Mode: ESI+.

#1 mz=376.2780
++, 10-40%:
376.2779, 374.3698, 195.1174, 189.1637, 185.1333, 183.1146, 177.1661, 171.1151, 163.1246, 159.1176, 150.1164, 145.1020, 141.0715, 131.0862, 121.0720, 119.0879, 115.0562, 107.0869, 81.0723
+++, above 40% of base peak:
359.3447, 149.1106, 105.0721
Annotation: Fragments with one fitting formula: 159.1176 C12H15+, 145.1020 C11H13+, 141.0715 C11H9+, 131.0862 C10H11+, 107.0869 C8H11+. Retention time: 7.9 min.

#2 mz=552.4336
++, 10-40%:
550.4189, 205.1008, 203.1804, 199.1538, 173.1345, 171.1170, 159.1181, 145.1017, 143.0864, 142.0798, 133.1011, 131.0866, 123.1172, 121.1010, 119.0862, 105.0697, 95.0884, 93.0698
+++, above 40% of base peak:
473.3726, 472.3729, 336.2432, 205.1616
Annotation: Fragments with one fitting formula: 171.1170 C13H15+, 159.1181 C12H15+, 145.1017 C11H13+, 143.0864 C11H11+, 133.1011 C10H13+, 131.0866 C10H11+, 123.1172 C9H15+, 119.0862 C9H11+, 105.0697 C8H9+, 93.0698 C7H9+. Retention time: 8.0 min.

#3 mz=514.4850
+, below 10%:
498.4731, 478.4564, 475.2957, 470.4448, 272.2535, 260.2627, 254.2486, 251.0457, 243.2550, 225.2420, 212.2407, 176.9648, 135.1161, 128.0733, 83.0881, 81.0706 [C6H9+]
++, 10-40%:
514.4808 [C31H64NO4+ precursor], 497.4770, 242.2478, 224.2382 [C15H30N+], 142.0278
+++, above 40% of base peak:
496.4732 [C31H62NO3+ loss of H2O]
Annotation: C31H64NO4+; most likely C31H63NO4 as [M+H]+. No structure assigned. A better scan would help confirm this. Retention time: 8.0 min.

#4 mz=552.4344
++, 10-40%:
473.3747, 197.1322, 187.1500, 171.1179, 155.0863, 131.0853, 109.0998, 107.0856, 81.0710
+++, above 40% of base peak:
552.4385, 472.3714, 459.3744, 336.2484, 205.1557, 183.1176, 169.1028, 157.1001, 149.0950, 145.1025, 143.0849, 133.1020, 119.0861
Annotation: Fragments with one fitting formula: 171.1179 C13H15+, 169.1028 C13H13+, 155.0863 C12H11+, 145.1025 C11H13+, 133.1020 C10H13+, 119.0861 C9H11+, 107.0856 C8H11+, 81.0710 C6H9+. Retention time: 8.0 min.

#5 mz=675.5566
+, below 10%:
375.2913 [C24H39O3+], 359.2869, 339.2680, 311.2747, 284.2671, 265.2558, 261.1875 [C17H25O2+], 247.1714, 215.1804 [C16H23+], 161.1338, 149.1337, 147.1179 [C11H15+], 135.1177, 133.1026, 121.1022
++, 10-40%:
358.2834, 283.2642 [C18H35O2+]
+++, above 40% of base peak:
357.2796 [C24H37O2+]
Annotation: C42H75O6+; most likely C42H74O6 as [M+H]+. No structure assigned. Likely class: Steroids and steroid derivatives. Retention time: 8.0 min.
Possible structures for C42H74O6 [M+H]+ (probability): CCCCCCC(O)CCCCCCCCCCC(=O)OC1CCC2(C)C(CCC3C2CC(O)C2(C)C(C(C)CCC(=O)O)CCC32)C1 (in silico) 0.08 | CCCCCCC(O)CCCCCCCCCCC(=O)OC1CCC2(C)C(C1)CC(O)C1C2CCC2(C)C(C(C)CCC(=O)O)CCC12 (in silico) 0.06 | something else 0.86

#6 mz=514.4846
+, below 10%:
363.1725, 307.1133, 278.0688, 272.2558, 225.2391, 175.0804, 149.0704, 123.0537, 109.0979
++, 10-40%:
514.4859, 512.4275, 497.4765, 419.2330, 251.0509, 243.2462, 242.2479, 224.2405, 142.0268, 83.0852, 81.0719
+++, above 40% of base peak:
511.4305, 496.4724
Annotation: Ion formula C31H64NO4+; adduct and structure open. Retention time: 8.0 min.

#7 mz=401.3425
+, below 10%:
399.3680, 228.0966, 205.1204, 187.1124 [C13H15O+], 178.0936, 162.0691, 154.0764, 145.0610, 138.0622, 135.0793, 121.0676, 109.1014 [C8H13+], 109.0681, 81.0707 [C6H9+]
++, 10-40%:
401.3430 [C27H45O2+ precursor], 399.2700, 191.1083 [C12H15O2+], 177.0908, 163.0746, 131.0898, 95.0867 [C7H11+]
+++, above 40% of base peak:
137.0609 [C8H9O2+]
Annotation: C27H45O2+; most likely C27H44O2 as [M+H]+. No structure assigned. Retention time: 8.0 min.
Possible structures for C27H44O2 [M+H]+ (probability): 2,8-dimethyl-2-(4,8,12-trimethyltridecyl)chromen-6-ol, Cc1cc(O)cc2c1OC(C)(CCCC(C)CCCC(C)CCCC(C)C)C=C2 0.19 | CC(=CCCC1(C)CCc2cc(O)cc(C)c2O1)CCCC(C)CCCC(C)C 0.14 | CC(=CCCC(C)CCCC1(C)CCc2cc(O)cc(C)c2O1)CCCC(C)C 0.11 | CC(C)=CCCC(C)CCCC(C)CCCC1(C)CCc2cc(O)cc(C)c2O1 0.07 | something else 0.49

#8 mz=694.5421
+, below 10%:
692.4750, 552.5330, 416.3152, 357.2806 [C24H37O2+], 215.1806 [C16H23+], 211.1483 [C16H19+], 187.1467, 175.1470, 163.1502, 147.1167 [C11H15+], 135.1167 [C10H15+], 123.1188, 107.0887, 76.0396
++, 10-40%:
415.3044, 339.2677, 321.2590 [C24H33+], 201.1614, 173.1333 [C13H17+], 158.0825 [C7H12NO3+], 149.1317
+++, above 40% of base peak:
414.3015 [C26H40NO3+]
Annotation: Best ion formula, uncertain: C44H72NO5+. A better scan would help confirm this. Retention time: 8.0 min.

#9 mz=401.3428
+, below 10%:
401.3444 [C27H45O2+ precursor], 399.4121, 192.1111, 188.1456, 176.0874, 162.0740, 147.1190, 144.0582, 135.0840, 121.0644, 120.0582, 111.1155, 107.0496 [C7H7O+], 97.1049, 95.0865 [C7H11+], 95.0537, 83.0862, 81.0718
++, 10-40%:
191.1108, 177.0920 [C11H13O2+], 163.0771 [C10H11O2+]
+++, above 40% of base peak:
137.0604 [C8H9O2+]
Annotation: C27H45O2+; most likely C27H44O2 as [M+H]+. No structure assigned. Likely class: Prenol lipids. Retention time: 8.1 min.
Possible structures for C27H44O2 [M+H]+ (probability): 2,8-dimethyl-2-(4,8,12-trimethyltridecyl)chromen-6-ol, Cc1cc(O)cc2c1OC(C)(CCCC(C)CCCC(C)CCCC(C)C)C=C2 0.31 | CC(=CCCC(C)CCCC1(C)CCc2cc(O)cc(C)c2O1)CCCC(C)C 0.13 | CC(=CCCC1(C)CCc2cc(O)cc(C)c2O1)CCCC(C)CCCC(C)C 0.09 | CC(C)=CCCC(C)CCCC(C)CCCC1(C)CCc2cc(O)cc(C)c2O1 0.08 | something else 0.39

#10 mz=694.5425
+, below 10%:
552.5295, 416.3049, 321.2582, 304.1943, 283.2681, 215.1782, 213.1629, 199.1489 [C15H19+], 187.1449, 187.1127 [C13H15O+], 173.1331 [C13H17+], 161.1356, 158.0827 [C7H12NO3+], 147.1198, 145.1025 [C11H13+], 135.1201, 121.1026 [C9H13+], 76.0405
++, 10-40%:
415.3042, 339.2697 [C24H35O+], 201.1647 [C15H21+]
+++, above 40% of base peak:
414.3012 [C26H40NO3+]
Annotation: Best ion formula, uncertain: C44H72NO5+. A better scan would help confirm this. Retention time: 8.1 min.

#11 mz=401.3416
+, below 10%:
399.3083, 383.3236, 382.2672, 354.2693, 253.1257, 205.1194, 196.1478, 145.0991, 115.0530, 85.1046
++, 10-40%:
401.3468 [C27H45O2+ precursor], 399.3596, 191.1067 [C12H15O2+], 178.0935, 177.0911 [C11H13O2+], 149.1307, 138.0661, 121.1027 [C9H13+], 121.0702, 107.0851
+++, above 40% of base peak:
163.0751, 137.0608 [C8H9O2+]
Annotation: C27H45O2+; most likely C27H44O2 as [M+H]+. No structure assigned. Likely class: Prenol lipids. Retention time: 8.1 min.
Possible structures for C27H44O2 [M+H]+ (probability): CC(=CCCC1(C)CCc2cc(O)cc(C)c2O1)CCCC(C)CCCC(C)C 0.19 | CC(=CCCC(C)CCCC1(C)CCc2cc(O)cc(C)c2O1)CCCC(C)C 0.19 | CC(C)=CCCC(C)CCCC(C)CCCC1(C)CCc2cc(O)cc(C)c2O1 0.16 | Cc1cc(O)cc2c1OC(C)(C=CCC(C)CCCC(C)CCCC(C)C)CC2 0.09 | something else 0.37

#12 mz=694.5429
+, below 10%:
552.5318, 416.3123, 412.2842, 357.2773, 321.2536, 299.2611 [C18H35O3+], 229.1587, 199.1450, 175.1462, 175.1299, 175.1115, 161.1324 [C12H17+], 159.1176 [C12H15+], 147.1183 [C11H15+], 145.1037, 133.1034, 121.1007
++, 10-40%:
415.3032, 339.2676, 215.1828, 201.1637
+++, above 40% of base peak:
414.3016 [C26H40NO3+]
Annotation: Best ion formula, uncertain: C44H72NO5+. A better scan would help confirm this. Retention time: 8.1 min.

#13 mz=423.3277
+, below 10%:
357.3328, 203.1071 [C13H15O2+], 191.1063, 164.0852, 97.1037
++, 10-40%:
423.3264 [C29H43O2+ precursor], 421.3784, 231.1417, 205.1172, 189.0944, 166.0955, 149.1344, 149.0991, 137.1334 [C10H17+], 137.0973 [C9H13O+], 123.1178 [C9H15+], 121.1032, 109.1017 [C8H13+], 107.0883
+++, above 40% of base peak:
165.0927 [C10H13O2+], 95.0866 [C7H11+], 81.0715
Annotation: Best ion formula, uncertain: C29H43O2+. A better scan would help confirm this. Retention time: 8.1 min.
Possible structures (probability): Vatiquinone, CC(C)=CCCC(C)=CCCC(C)=CCCC(C)(O)CCC1=C(C)C(=O)C(C)=C(C)C1=O as [M+H-H2O]+ 0.30 | CC(C)=CCCC(C)=CC=CC(C)=CCCC1(C)CCc2c(C)c(O)c(C)c(C)c2O1 as [M+H]+ 0.07 | something else 0.63

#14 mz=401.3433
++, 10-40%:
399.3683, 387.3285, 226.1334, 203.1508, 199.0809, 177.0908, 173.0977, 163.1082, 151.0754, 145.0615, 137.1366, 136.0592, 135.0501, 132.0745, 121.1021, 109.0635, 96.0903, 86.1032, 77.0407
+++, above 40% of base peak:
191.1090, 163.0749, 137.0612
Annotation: Best ion formula, uncertain: C27H45O2+. Retention time: 8.1 min.

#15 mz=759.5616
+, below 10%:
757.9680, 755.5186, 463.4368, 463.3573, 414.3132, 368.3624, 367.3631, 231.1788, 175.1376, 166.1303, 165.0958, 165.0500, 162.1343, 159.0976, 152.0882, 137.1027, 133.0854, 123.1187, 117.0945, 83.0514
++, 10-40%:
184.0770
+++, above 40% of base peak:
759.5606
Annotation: No confident match or formula. Retention time: 8.1 min.

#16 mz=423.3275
+, below 10%:
299.2003, 231.2110 [C17H27+ loss of C12H16O2], 206.1283, 189.1369, 166.1009, 163.1471, 147.1172 [C11H15+], 107.0903, 95.0862 [C7H11+]
++, 10-40%:
423.3238 [C29H43O2+ precursor], 421.3706, 375.3435, 205.1245 [C13H17O2+], 203.1078 [C13H15O2+], 139.0842, 137.0975 [C9H13O+], 135.1163, 123.1181 [C9H15+], 121.1006, 109.1026 [C8H13+], 81.0707 [C6H9+]
+++, above 40% of base peak:
165.0921 [C10H13O2+]
Annotation: Best ion formula, uncertain: C29H43O2+. A better scan would help confirm this. Retention time: 8.1 min.
Possible structures (probability): Vatiquinone, CC(C)=CCCC(C)=CCCC(C)=CCCC(C)(O)CCC1=C(C)C(=O)C(C)=C(C)C1=O as [M+H-H2O]+ 0.30 | CC(C)=CCCC(C)=CC=CC(C)=CCCC1(C)CCc2c(C)c(O)c(C)c(C)c2O1 as [M+H]+ 0.07 | something else 0.63

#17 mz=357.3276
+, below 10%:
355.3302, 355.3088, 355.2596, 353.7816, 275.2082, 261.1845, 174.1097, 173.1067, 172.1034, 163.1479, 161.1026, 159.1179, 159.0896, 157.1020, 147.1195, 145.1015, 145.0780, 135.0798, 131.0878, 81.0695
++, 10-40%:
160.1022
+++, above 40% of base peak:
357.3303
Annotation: Best ion formula, uncertain: C24H41N2+. Retention time: 8.1 min.

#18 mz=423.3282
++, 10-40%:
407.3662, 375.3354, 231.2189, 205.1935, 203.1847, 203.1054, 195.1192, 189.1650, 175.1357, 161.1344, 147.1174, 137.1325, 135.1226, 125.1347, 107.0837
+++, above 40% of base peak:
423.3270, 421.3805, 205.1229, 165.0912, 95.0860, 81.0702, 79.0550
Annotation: Best ion formula, uncertain: C29H43O2+. A better scan would help confirm this. Retention time: 8.1 min.

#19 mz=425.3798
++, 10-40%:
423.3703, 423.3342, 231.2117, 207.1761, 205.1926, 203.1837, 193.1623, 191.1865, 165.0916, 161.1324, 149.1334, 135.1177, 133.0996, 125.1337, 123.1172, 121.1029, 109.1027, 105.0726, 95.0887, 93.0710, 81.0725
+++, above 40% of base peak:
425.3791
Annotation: Ion formula C30H49O+; adduct and structure open. Retention time: 8.2 min.

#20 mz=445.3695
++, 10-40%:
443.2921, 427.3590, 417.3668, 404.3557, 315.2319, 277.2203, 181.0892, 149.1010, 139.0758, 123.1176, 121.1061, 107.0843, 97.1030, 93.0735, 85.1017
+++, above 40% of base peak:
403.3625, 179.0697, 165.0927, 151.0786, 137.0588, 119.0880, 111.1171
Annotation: Best ion formula, uncertain: C29H49O3+. Some main peaks are unassigned, so the spectrum may be mixed. Retention time: 8.2 min.

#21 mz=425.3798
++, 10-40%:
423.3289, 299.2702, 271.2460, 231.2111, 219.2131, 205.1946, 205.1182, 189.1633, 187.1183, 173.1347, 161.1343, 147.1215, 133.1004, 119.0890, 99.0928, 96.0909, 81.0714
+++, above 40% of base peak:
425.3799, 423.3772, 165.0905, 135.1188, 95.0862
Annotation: Best ion formula, uncertain: C30H49O+. Some main peaks are unassigned, so the spectrum may be mixed. Retention time: 8.2 min.

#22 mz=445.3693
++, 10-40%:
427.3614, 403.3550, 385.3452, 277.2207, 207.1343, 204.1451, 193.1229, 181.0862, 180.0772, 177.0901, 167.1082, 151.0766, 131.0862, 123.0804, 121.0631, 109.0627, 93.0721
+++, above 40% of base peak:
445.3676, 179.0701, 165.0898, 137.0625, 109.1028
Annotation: Best ion formula, uncertain: C29H49O3+. Retention time: 8.2 min.

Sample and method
Sample origin: Homo sapiens
Mass spectrometer: maXis
Preparation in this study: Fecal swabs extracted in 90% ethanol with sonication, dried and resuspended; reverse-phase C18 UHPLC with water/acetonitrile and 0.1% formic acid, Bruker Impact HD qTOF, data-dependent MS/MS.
Material: feces (swab extract)
Extract: 90% ethanol
Data set: AMG 500 09202016
Tags: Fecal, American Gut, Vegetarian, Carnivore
